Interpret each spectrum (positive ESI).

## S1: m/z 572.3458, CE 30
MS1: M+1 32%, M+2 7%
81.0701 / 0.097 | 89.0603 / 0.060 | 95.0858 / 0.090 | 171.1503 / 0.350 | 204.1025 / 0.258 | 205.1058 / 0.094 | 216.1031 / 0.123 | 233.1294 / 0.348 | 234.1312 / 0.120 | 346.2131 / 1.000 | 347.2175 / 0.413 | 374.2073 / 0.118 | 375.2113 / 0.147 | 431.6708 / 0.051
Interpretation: By mass alone: 95.0858 C7H11+, 89.0603 C4H9O2+, 81.0701 C6H9+. Formula: undetermined. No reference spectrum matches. Retention time: 4.6 min.

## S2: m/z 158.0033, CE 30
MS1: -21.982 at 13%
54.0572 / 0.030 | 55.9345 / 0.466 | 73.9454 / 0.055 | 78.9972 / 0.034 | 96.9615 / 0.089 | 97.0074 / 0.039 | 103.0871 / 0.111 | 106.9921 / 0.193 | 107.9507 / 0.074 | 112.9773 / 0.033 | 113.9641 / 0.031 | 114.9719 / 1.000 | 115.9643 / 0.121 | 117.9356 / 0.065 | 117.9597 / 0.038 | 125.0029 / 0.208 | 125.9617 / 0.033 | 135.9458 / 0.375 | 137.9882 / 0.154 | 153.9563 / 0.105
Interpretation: Likely inorganic or metal-containing ion. Estimated probability 0.80. Retention time: 4.6 min.

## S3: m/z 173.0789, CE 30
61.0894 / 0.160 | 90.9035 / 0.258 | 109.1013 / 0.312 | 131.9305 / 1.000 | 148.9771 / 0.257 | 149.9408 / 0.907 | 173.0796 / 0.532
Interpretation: Likely inorganic or metal-containing ion. Estimated probability 0.80. The spectrum may be mixed. Retention time: 4.6 min.

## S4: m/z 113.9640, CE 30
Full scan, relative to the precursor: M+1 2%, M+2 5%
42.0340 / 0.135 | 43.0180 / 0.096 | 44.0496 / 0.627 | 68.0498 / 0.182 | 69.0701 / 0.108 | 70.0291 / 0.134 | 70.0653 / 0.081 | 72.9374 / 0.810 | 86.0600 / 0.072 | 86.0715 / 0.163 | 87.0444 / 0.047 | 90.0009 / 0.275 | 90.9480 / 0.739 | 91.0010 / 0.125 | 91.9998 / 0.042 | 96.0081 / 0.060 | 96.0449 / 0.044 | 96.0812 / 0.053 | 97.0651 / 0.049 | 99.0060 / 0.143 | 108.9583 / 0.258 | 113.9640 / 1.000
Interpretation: Likely iron adduct ion: FeC2H4NO+. Estimated probability 0.97. Retention time: 4.6 min.

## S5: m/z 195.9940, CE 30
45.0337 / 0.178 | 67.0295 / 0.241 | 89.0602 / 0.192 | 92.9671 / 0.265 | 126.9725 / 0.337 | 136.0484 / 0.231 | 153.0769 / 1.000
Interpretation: Formula: undetermined. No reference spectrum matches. Retention time: 4.6 min.

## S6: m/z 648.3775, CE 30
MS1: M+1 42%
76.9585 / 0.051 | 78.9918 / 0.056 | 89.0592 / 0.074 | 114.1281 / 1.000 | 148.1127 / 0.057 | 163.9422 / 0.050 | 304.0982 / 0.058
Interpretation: Tentative composition C36H50N5O6+. Estimated probability 0.63. Retention time: 4.6 min.
Chance of each structure for C36H49N5O6 [M+H]+: CCC(C)C1NC(=O)C2C(CCN2C(=O)C(Cc2ccccc2)NC(=O)C(C(C)CC)N(C)C)Oc2ccc(c(O)c2)C=CNC1=O (0.12); CCC(C)C1NC(=O)C2C(CCN2C(=O)C(Cc2ccccc2)NC(=O)C(CC(C)C)N(C)C)Oc2ccc(O)c(c2)C=CNC1=O (0.03); other (0.85)
Peak assignments: m/z 114.1281 C7H16N+; m/z 148.1127 C10H14N+; m/z 304.0982 C19H14NO3+

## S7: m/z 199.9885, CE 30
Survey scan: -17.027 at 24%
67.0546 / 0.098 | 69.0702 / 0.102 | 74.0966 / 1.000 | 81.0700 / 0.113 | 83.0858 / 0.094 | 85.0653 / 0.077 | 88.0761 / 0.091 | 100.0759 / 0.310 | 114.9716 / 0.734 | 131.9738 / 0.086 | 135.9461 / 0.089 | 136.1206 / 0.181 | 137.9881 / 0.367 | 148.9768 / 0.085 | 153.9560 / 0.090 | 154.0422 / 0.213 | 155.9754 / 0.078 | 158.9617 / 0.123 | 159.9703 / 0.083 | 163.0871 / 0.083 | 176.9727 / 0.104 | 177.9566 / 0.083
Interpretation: Likely iron adduct ion: FeC5H8N2O3+. Estimated probability 0.95. Retention time: 4.6 min.

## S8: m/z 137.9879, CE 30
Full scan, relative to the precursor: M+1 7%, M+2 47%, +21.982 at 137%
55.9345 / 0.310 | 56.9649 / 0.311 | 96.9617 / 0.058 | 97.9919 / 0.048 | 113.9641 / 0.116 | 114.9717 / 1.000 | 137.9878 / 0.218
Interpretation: Likely inorganic or metal-containing ion. Estimated probability 0.80. Retention time: 4.6 min.

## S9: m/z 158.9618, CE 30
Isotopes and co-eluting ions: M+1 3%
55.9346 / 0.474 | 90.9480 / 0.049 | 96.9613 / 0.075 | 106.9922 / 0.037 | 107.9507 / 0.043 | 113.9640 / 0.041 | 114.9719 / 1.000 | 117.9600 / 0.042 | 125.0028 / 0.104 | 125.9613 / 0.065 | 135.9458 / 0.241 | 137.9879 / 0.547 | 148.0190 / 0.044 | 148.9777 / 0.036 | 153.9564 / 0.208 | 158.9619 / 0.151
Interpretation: Likely inorganic or metal-containing ion. Estimated probability 0.80. Retention time: 4.6 min.

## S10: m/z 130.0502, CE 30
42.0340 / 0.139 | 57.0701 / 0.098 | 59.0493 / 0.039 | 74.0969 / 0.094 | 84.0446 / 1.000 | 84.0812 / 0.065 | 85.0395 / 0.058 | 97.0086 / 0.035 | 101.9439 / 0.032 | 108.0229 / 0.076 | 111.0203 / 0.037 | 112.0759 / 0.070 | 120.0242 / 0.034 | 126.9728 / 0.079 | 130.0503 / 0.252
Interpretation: Likely formula C5H7NO3 ([M+H]+, ion C5H8NO3+). Estimated probability 0.87. Retention time: 4.6 min.
Peak assignments: m/z 42.0340 C2H4N+ (C3H4O3 lost); m/z 84.0446 C4H6NO+ (CH2O2 lost); m/z 130.0503 C5H8NO3+ precursor

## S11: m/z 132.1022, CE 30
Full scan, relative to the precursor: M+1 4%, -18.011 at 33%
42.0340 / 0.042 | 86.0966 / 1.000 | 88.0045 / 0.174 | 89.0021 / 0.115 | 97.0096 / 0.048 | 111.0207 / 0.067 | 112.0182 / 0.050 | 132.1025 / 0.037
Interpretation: Likely formula C6H13NO2 ([M+H]+, ion C6H14NO2+). Class: Carboxylic acids and derivatives. A better scan would help confirm this. Estimated probability 0.93. Retention time: 4.6 min.
Chance of each structure for C6H13NO2 [M+H]+: Leucine, CC(C)CC(N)C(=O)O (0.12); Isoleucine, CCC(C)C(N)C(=O)O (0.06); Norleucine, CCCCC(N)C(=O)O (0.04); other (0.78)
Peak assignments: m/z 42.0340 C2H4N+ (C4H10O2 lost); m/z 86.0966 C5H12N+ (CH2O2 lost); m/z 132.1025 C6H14NO2+ precursor

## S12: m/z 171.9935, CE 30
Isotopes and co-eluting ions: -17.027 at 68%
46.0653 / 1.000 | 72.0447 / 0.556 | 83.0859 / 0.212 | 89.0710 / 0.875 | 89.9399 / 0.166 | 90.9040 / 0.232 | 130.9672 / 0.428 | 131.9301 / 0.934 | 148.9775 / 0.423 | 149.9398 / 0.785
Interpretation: Formula: undetermined. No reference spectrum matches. Retention time: 4.6 min.

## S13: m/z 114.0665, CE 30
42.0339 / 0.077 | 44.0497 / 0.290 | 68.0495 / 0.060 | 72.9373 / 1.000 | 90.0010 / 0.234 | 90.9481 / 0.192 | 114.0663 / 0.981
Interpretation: Tentative composition C4H8N3O+. This spectrum alone may not be enough to confirm it. The spectrum may be mixed. Retention time: 4.6 min.

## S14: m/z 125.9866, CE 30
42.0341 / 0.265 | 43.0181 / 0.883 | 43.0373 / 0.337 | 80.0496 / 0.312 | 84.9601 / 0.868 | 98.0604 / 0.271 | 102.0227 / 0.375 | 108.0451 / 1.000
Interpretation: Likely inorganic or metal-containing ion. A better scan would help confirm this. Estimated probability 0.78. Retention time: 4.6 min.

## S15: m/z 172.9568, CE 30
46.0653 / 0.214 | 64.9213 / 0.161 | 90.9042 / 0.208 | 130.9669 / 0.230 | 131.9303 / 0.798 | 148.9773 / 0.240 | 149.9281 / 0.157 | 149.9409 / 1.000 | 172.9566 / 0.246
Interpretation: Likely inorganic or metal-containing ion. Estimated probability 0.80. The spectrum may be mixed. Retention time: 4.6 min.

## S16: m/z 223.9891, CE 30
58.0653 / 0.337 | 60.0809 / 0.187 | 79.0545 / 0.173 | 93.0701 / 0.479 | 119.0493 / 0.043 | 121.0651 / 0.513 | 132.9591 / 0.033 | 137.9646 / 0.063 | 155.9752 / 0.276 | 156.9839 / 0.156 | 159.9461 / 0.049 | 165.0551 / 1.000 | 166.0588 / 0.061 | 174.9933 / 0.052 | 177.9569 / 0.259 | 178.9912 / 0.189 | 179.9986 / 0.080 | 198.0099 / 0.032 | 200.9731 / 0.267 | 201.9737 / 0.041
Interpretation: Formula: undetermined. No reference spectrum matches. The spectrum may be mixed. Retention time: 4.6 min.

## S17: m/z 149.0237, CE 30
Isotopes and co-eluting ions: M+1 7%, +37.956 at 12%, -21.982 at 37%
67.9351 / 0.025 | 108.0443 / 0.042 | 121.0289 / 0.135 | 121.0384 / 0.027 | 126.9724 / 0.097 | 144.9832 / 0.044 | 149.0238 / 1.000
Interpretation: Ion formula C8H5O3+; adduct and structure open. Possibly formed in the source. Retention time: 4.6 min.

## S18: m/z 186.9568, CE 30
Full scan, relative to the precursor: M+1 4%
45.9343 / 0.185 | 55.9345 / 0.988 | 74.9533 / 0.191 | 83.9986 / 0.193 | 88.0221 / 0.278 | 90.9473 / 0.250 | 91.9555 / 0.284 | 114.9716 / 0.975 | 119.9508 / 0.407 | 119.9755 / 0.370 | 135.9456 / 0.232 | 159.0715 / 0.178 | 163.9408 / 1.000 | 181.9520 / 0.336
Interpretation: Likely inorganic or metal-containing ion. Estimated probability 0.80. Retention time: 4.6 min.

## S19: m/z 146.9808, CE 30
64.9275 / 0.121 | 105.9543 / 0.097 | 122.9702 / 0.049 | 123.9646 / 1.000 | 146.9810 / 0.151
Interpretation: Likely inorganic or metal-containing ion. Estimated probability 0.65. Retention time: 4.6 min.

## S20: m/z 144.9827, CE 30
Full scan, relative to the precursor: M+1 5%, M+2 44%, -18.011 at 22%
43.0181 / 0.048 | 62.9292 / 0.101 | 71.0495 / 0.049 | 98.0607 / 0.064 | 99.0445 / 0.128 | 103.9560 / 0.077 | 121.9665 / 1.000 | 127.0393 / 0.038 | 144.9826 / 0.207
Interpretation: Likely inorganic or metal-containing ion. Estimated probability 0.80. Retention time: 4.6 min.

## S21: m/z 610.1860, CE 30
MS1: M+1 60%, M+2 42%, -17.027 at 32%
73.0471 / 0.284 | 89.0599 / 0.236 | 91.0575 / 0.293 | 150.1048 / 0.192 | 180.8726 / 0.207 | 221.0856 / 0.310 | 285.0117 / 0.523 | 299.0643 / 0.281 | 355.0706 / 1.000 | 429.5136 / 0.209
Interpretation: Likely siloxane background ion. A better scan would help confirm this. Estimated probability 0.93. Retention time: 4.6 min.

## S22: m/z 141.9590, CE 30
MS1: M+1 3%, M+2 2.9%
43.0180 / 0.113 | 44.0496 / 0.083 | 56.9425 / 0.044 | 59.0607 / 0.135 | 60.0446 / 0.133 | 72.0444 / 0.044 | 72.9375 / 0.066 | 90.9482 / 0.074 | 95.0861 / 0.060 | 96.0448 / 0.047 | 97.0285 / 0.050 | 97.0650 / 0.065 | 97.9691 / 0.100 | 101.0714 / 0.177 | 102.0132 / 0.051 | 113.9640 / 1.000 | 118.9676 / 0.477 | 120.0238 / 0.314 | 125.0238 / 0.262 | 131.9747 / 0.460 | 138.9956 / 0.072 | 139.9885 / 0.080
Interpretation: Likely inorganic or metal-containing ion. Estimated probability 0.80. Retention time: 4.6 min.

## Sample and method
Source: Chryseobacterium timonianum
Mass spectrometer: Thermo Orbitrap Exploris 120
Method: positive ion mode
Strain: isolate C5
Group: psychrophile
Treatment: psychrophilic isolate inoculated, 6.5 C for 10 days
Material: sterilized milk culture
This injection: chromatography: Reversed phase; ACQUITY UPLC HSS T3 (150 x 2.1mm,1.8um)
Data set: Community structure and metabolite profiles of psychrophiles and thermophiles in bovine raw milk from arid inland areas
